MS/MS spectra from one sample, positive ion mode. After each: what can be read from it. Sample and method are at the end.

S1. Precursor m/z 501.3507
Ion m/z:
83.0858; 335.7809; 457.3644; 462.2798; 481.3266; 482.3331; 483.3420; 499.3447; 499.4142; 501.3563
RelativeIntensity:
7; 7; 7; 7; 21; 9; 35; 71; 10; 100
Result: Small ions: 83.0858 C6H11+. Retention 616 s.

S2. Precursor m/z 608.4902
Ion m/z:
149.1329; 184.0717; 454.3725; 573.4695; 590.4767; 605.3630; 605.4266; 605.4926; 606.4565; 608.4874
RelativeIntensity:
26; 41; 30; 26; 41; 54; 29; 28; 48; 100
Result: Small ions: 149.1329 C11H17+. Retention 630 s.

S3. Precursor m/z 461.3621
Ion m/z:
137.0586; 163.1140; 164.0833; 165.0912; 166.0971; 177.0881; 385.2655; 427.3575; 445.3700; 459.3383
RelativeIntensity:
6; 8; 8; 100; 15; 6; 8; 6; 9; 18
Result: [M+H]+ of C29H48O4; a weak lead is 13'-carboxy-alpha-tocopherol, Cc1c(C)c2c(c(C)c1O)CCC(C)(CCCC(C)CCCC(C)CCCC(C)C(=O)O)O2 or something close to it. Likely class: Prenol lipids. Retention 645 s.
Assigned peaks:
m/z 137.0586 C8H9O2+
m/z 165.0912 C10H13O2+
Possible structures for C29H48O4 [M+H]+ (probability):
13'-carboxy-alpha-tocopherol, Cc1c(C)c2c(c(C)c1O)CCC(C)(CCCC(C)CCCC(C)CCCC(C)C(=O)O)O2: 0.68
something else: 0.32

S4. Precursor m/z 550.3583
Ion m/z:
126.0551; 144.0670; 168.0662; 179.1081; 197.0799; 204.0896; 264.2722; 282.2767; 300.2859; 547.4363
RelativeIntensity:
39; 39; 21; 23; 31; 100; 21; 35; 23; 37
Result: Tentative composition C27H52NO10+. Retention 654 s.

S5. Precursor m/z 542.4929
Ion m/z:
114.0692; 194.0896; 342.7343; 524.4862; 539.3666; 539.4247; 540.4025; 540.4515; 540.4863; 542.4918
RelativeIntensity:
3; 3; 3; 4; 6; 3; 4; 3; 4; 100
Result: Tentative composition C36H64NO2+. Retention 658 s.

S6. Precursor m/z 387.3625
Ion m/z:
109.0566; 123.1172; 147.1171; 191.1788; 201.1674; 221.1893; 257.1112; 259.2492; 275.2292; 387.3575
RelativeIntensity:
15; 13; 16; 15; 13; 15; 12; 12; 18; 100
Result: Small ions: 147.1171 C11H15+, 123.1172 C9H15+. Retention 679 s.

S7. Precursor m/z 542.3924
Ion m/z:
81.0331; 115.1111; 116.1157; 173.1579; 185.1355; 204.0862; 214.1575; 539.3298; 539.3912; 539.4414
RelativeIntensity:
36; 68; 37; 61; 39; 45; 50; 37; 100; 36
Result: No confident match or formula. Retention 703 s.

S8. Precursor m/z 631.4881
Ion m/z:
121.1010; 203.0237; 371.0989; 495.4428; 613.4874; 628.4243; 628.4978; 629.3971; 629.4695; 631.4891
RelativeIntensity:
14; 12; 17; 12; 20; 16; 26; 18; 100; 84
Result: Small ions: 121.1010 C9H13+. Retention 704 s.

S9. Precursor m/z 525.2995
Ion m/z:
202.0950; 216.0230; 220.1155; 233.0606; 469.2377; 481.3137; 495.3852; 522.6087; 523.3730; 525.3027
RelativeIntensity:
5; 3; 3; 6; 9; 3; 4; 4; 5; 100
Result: Losses from the precursor: C4H8 to 469.2377. Retention 706 s.

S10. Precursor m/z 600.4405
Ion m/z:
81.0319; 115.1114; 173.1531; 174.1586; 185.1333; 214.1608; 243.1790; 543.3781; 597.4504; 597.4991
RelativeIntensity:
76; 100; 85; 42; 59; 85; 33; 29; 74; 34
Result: Small ions: 115.1114 C7H15O+. Retention 736 s.

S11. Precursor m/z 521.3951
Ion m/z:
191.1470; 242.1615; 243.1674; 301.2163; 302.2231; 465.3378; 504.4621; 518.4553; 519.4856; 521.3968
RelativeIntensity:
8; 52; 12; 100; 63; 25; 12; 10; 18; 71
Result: Formula candidates: C30H53N2O5+, score 0.18. Retention 741 s.

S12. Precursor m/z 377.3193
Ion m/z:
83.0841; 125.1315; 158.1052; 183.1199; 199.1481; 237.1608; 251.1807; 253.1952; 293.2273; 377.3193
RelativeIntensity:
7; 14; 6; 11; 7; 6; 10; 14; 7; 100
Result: Tentative composition C28H41+. A better scan would help confirm this. Retention 744 s.

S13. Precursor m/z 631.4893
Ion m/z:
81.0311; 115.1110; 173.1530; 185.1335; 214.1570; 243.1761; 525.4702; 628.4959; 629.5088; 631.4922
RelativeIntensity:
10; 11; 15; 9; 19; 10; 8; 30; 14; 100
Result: Unassigned. Retention 752 s.

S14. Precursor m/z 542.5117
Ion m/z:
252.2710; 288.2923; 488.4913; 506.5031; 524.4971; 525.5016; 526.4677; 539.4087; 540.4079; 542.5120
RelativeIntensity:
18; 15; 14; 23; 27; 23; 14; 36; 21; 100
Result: Tentative composition C33H68NO4+. A better scan would help confirm this. Retention 760 s.

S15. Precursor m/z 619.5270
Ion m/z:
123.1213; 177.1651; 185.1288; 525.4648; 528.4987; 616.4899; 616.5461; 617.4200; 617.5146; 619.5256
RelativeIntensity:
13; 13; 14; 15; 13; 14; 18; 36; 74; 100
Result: Not annotated. Retention 769 s.

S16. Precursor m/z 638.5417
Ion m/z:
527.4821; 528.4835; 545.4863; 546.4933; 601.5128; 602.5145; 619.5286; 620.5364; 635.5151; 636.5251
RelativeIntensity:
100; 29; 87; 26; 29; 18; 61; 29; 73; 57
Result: No confident match or formula. Retention 785 s.

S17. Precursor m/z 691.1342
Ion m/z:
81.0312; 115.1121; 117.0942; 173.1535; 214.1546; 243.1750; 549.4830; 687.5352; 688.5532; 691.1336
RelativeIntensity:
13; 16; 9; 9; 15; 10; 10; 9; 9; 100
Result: Small ions: 173.1535 C10H21O2+, 115.1121 C7H15O+. Retention 788 s.

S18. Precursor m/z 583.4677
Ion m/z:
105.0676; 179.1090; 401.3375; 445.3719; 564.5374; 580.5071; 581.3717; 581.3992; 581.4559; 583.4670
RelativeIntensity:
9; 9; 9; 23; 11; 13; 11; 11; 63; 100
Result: Tentative composition C36H64NaO4+. Another ion of the same compound would help confirm this. Retention 799 s.

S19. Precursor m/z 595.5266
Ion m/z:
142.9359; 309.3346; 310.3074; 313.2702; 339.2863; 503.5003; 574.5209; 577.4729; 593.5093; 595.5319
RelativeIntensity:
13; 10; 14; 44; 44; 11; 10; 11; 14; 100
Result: Tentative composition C37H71O5+. A better scan would help confirm this. Retention 803 s.

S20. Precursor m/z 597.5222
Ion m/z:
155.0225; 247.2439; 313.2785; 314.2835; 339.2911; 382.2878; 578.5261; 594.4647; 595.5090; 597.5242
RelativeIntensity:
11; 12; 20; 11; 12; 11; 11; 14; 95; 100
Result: No confident match or formula. Retention 814 s.

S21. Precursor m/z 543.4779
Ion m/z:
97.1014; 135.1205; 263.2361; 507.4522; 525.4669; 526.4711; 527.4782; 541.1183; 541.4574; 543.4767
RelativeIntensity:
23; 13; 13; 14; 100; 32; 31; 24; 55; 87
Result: Losses from the precursor: H2O to 525.4669. Small ions: 97.1014 C7H13+. Retention 815 s.

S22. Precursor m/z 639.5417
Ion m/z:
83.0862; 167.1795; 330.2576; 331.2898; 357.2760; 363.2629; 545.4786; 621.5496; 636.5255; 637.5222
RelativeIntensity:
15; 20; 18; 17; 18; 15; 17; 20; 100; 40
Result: Small ions: 167.1795 C12H23+. Retention 816 s.

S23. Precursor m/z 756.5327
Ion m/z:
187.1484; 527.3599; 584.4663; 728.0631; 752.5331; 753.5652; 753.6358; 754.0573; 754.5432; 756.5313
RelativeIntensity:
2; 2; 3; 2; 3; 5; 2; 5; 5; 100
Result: Tentative composition C45H75NO6P+. Another ion of the same compound would help confirm this. Retention 818 s.

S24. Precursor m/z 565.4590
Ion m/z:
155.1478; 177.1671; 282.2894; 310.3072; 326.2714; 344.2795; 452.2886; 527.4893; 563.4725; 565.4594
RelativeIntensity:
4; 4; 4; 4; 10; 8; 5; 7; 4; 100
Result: Unassigned. Retention 820 s.

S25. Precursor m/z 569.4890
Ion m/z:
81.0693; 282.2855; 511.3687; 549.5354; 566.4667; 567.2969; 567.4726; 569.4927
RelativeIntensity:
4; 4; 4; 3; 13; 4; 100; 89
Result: Formula candidates: C33H65N2O5+, score 0.27. Retention 858 s.

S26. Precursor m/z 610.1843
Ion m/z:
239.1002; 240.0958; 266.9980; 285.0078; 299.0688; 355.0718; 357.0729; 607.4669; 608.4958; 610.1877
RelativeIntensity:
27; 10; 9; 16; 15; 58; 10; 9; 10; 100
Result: Likely siloxane background ion. A better scan would help confirm this. Retention 861 s.

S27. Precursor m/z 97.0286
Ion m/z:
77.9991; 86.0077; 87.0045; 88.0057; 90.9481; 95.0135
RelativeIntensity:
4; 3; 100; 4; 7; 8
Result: Tentative composition C5H5O2+. This spectrum alone may not be enough to confirm it. Some main peaks are unassigned, so the spectrum may be mixed. Retention 898 s.

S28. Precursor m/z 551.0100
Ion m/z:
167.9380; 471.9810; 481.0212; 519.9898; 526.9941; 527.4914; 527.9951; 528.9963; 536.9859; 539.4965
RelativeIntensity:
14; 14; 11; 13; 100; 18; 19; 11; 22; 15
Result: Likely inorganic or metal-containing ion. Retention 899 s.

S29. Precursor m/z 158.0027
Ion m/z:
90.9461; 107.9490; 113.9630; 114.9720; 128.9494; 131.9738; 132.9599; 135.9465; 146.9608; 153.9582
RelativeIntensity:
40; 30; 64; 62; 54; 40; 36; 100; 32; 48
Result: Likely inorganic or metal-containing ion. Retention 901 s.

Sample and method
Organism or sample type: Mus musculus
Acquired on: maXis
Preparation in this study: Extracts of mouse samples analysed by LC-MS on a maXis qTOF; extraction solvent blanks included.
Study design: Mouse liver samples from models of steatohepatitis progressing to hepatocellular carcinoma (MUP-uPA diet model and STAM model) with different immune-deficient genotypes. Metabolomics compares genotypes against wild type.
Sample metadata: genotype: Cd8a knockout; model: STAM
Dataset: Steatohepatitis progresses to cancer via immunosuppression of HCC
Tags: HCC, NAFLD, NASH
Repository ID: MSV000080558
